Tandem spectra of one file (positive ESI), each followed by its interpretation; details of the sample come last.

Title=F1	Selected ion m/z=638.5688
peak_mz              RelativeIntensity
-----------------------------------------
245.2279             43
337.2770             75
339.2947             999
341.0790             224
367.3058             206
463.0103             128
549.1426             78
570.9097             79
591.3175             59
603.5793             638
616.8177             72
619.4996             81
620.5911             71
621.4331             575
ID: Tentative composition C39H76NO5+. tR 33.1 min.

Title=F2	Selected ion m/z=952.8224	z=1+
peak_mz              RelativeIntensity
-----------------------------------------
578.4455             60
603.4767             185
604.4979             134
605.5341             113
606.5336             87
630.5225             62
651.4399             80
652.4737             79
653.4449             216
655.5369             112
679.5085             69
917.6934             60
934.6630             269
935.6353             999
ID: Tentative composition C61H110NO6+. A better scan would help confirm this. Some main peaks are unassigned, so the spectrum may be mixed. tR 23.3 min.

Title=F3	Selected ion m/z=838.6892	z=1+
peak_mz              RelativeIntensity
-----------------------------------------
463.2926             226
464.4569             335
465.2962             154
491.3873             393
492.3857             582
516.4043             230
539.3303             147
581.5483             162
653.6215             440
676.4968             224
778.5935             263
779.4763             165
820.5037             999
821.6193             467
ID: Tentative composition C53H92NO6+. tR 18.5 min.
Peak assignments: 653.6215: C45H81O2+ | 581.5483: C37H73O4+ | 516.4043: C32H54NO4+ | 492.3857: C33H50NO2+ | 491.3873: C34H51O2+

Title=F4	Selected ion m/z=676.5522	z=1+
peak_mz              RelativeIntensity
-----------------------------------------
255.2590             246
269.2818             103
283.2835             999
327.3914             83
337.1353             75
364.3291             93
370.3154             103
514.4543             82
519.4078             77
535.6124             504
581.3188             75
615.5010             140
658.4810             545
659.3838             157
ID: Tentative composition C41H74NO6+. A better scan would help confirm this. Some main peaks are unassigned, so the spectrum may be mixed. tR 13.4 min.

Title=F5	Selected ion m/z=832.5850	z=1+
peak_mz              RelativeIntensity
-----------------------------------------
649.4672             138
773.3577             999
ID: Tentative composition C46H84NNaO8P+. This ion alone may not settle the call. Some main peaks are unassigned, so the spectrum may be mixed. tR 16.3 min.

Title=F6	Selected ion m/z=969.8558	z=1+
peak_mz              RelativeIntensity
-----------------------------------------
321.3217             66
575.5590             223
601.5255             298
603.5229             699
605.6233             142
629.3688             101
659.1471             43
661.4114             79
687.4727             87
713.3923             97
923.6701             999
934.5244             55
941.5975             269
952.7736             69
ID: Tentative composition C61H113N2O6+. This ion alone may not settle the call. Some main peaks are unassigned, so the spectrum may be mixed. tR 24.6 min.

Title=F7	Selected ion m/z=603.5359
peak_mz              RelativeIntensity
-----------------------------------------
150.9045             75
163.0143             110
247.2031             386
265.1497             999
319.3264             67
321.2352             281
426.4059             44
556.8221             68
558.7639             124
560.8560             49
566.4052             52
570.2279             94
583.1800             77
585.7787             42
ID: Tentative composition C39H71O4+. Some main peaks are unassigned, so the spectrum may be mixed. tR 0.1 min.

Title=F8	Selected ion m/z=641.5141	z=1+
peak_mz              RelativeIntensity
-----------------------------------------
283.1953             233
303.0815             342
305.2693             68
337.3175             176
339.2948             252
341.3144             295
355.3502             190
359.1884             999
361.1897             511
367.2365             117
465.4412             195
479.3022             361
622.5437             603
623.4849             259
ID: Tentative composition C41H69O5+. This ion alone may not settle the call. Some main peaks are unassigned, so the spectrum may be mixed. tR 15.5 min.

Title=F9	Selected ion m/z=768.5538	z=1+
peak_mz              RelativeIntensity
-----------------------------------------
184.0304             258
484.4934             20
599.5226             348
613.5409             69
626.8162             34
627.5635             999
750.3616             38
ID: Tentative composition C43H79NO8P+. tR 12.9 min.

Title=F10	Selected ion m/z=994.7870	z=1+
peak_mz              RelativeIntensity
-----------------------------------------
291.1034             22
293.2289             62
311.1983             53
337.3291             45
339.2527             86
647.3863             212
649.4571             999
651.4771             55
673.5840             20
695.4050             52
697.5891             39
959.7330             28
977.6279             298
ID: Tentative composition C63H105NNaO6+. This ion alone may not settle the call. tR 21.0 min.
Peak assignments: 651.4771: C43H64NaO3+ | 649.4571: C43H62NaO3+ | 293.2289: C22H29+

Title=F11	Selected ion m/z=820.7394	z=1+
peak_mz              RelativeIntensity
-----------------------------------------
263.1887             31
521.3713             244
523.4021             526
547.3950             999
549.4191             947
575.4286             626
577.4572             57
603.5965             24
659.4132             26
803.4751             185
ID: Tentative composition C51H98NO6+. A better scan would help confirm this. Some main peaks are unassigned, so the spectrum may be mixed. tR 22.5 min.

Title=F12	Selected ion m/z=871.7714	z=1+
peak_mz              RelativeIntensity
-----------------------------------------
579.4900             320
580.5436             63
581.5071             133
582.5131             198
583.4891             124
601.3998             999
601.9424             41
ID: Tentative composition C56H103O6+. This ion alone may not settle the call. Some main peaks are unassigned, so the spectrum may be mixed. tR 25.5 min.

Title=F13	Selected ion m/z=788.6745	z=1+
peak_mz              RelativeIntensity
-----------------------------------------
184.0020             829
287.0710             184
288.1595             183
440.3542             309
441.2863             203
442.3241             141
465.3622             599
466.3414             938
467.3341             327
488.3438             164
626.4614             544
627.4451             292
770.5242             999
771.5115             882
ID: Tentative composition C49H90NO6+. Some main peaks are unassigned, so the spectrum may be mixed. tR 18.9 min.

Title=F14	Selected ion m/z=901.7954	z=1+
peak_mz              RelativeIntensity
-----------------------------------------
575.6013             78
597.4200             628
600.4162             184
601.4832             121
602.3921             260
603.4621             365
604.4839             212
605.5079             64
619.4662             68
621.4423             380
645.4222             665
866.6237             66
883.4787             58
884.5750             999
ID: Tentative composition C57H106NO6+. What was isolated is the M+1 isotope of that ion. tR 22.4 min.

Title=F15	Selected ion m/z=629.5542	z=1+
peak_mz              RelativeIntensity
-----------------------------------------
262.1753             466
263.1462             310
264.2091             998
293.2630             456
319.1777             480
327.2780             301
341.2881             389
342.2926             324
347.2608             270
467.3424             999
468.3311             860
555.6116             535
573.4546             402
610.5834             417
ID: Tentative composition C41H73O4+. Some main peaks are unassigned, so the spectrum may be mixed. tR 16.7 min.

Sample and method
Source: Mus musculus
Instrument: LTQ-FT Thermo Scientific
Run details: material: hepatocyte lipid droplets; genotype: wild type; method: phospholipid positive mode LC-MS, FT-ICR; treatment: fed normal chow diet
Data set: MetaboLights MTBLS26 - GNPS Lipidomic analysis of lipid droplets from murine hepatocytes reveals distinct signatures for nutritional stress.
